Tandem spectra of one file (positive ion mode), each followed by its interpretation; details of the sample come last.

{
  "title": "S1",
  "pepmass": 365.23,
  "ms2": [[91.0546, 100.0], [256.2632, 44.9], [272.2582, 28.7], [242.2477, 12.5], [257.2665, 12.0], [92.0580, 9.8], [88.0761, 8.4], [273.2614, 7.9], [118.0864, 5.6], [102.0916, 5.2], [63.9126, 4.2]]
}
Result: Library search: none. Formula: undetermined. Small ions: 118.0864 C5H12NO2+, 102.0916 C5H12NO+, 91.0546 C7H7+, 88.0761 C4H10NO+. Possible markers: 91.0546 (benzyl or tropylium). Elutes at 302 s.

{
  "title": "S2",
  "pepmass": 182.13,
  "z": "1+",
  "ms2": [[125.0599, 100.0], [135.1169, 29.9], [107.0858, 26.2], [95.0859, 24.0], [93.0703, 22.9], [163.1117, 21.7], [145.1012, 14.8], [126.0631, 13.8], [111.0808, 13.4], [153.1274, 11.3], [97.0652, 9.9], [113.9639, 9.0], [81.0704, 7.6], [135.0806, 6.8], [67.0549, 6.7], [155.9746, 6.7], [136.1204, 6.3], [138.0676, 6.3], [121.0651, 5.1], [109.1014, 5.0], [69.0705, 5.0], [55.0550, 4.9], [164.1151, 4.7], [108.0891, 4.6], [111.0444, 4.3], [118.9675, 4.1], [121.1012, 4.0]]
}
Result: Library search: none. Formula: undetermined. Small ions: 153.1274 C10H17O+, 135.0806 C9H11O+, 125.0599 C7H9O2+, 121.0651 C8H9O+, 111.0808 C7H11O+, 109.1014 C8H13+, 107.0858 C8H11+, 97.0652 C6H9O+, 95.0859 C7H11+, 93.0703 C7H9+, 81.0704 C6H9+, 69.0705 C5H9+, 67.0549 C5H7+. Elutes at 305 s.

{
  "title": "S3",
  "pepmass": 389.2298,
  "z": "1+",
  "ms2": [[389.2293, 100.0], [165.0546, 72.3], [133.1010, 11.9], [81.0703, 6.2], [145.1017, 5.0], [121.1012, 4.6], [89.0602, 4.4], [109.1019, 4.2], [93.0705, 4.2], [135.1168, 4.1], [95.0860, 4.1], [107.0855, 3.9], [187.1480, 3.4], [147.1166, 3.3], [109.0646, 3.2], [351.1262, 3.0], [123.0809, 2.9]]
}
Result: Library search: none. Formula: undetermined. Small ions: 145.1017 C11H13+, 109.1019 C8H13+, 107.0855 C8H11+, 95.0860 C7H11+, 93.0705 C7H9+, 89.0602 C4H9O2+, 81.0703 C6H9+. Elutes at 304 s.

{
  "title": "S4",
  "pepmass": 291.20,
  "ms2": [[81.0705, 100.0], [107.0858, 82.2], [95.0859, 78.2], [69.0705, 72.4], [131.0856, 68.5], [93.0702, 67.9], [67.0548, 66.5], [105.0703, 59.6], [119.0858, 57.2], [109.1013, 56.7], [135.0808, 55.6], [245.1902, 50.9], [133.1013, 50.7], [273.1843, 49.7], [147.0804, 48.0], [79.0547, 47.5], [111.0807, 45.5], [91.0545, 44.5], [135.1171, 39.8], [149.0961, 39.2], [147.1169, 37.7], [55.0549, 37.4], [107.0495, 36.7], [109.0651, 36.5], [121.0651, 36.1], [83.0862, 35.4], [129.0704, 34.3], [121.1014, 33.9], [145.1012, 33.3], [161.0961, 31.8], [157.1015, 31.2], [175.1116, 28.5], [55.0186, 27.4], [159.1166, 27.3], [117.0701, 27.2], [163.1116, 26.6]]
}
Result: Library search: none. Formula: undetermined. Small ions: 91.0545 C7H7+, 83.0862 C6H11+, 81.0705 C6H9+, 79.0547 C6H7+, 69.0705 C5H9+, 67.0548 C5H7+, 55.0549 C4H7+. Possible markers: 91.0545 (benzyl or tropylium). Elutes at 309 s.

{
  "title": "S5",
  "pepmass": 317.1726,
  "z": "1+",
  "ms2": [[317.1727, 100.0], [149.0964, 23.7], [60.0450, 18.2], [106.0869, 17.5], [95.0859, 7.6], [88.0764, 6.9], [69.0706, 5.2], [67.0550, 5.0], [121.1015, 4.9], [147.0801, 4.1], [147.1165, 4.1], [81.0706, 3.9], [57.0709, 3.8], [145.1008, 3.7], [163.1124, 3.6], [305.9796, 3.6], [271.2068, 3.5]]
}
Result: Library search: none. Formula: undetermined. Small ions: 163.1124 C11H15O+, 149.0964 C10H13O+, 106.0869 C4H12NO2+, 95.0859 C7H11+, 88.0764 C4H10NO+, 81.0706 C6H9+, 69.0706 C5H9+, 60.0450 C2H6NO+. Elutes at 312 s.

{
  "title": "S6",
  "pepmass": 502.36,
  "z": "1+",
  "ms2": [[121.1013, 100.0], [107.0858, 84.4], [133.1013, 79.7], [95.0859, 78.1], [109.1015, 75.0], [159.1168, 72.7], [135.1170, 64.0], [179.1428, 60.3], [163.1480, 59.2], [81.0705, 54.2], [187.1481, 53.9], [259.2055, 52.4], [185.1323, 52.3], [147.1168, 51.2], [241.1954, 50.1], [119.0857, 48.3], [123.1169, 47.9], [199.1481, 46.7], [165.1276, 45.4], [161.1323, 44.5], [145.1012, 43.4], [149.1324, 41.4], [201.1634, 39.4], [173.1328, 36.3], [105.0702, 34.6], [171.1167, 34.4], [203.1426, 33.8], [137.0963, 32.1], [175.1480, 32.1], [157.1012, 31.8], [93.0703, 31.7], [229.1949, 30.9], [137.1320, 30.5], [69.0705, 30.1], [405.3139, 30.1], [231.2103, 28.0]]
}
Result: Likely formula C31H48O5 ([M+H]+, ion C31H49O5+). The selected precursor is its M+1 isotope peak. (p = 0.70). Elutes at 302 s.

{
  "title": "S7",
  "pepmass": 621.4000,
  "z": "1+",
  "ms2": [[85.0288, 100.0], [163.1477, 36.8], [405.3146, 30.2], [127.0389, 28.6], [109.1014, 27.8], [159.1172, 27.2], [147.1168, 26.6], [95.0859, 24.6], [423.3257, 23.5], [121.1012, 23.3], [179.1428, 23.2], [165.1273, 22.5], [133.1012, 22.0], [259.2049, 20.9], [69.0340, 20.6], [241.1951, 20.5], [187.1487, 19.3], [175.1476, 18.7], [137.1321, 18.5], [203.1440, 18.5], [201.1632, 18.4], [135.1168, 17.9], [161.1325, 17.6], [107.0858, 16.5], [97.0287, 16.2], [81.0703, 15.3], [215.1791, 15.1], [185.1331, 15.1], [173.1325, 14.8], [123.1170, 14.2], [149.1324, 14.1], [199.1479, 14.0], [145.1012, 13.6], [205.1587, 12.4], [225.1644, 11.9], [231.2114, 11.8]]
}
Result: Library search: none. Formula: undetermined. Small ions: 173.1325 C13H17+, 161.1325 C12H17+, 159.1172 C12H15+, 149.1324 C11H17+, 145.1012 C11H13+, 127.0389 C6H7O3+, 123.1170 C9H15+, 109.1014 C8H13+, 107.0858 C8H11+, 97.0287 C5H5O2+, 95.0859 C7H11+, 85.0288 C4H5O2+, 81.0703 C6H9+, 69.0340 C4H5O+. Elutes at 300 s.

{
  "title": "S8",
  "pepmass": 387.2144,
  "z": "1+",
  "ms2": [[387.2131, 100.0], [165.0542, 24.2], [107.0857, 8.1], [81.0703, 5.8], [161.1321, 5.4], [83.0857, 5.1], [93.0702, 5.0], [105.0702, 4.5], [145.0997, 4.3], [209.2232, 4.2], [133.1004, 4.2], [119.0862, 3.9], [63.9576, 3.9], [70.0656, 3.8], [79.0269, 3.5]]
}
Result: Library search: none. Formula: undetermined. Small ions: 119.0862 C9H11+, 107.0857 C8H11+, 105.0702 C8H9+, 93.0702 C7H9+, 83.0857 C6H11+, 81.0703 C6H9+, 70.0656 C4H8N+. Possible markers: 70.0656 (proline immonium). Elutes at 302 s.

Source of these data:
Source: Euphorbiaceae
Instrument: Q-Exactive Plus
Preparation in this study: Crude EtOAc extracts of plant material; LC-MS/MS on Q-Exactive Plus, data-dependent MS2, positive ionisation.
Extract: ethyl acetate
Setting: New Caledonia
Method: Q-Exactive Plus, ddMS2, positive mode
Material: plant crude extract
Project: New Caledonian Euphorbiaceae part2
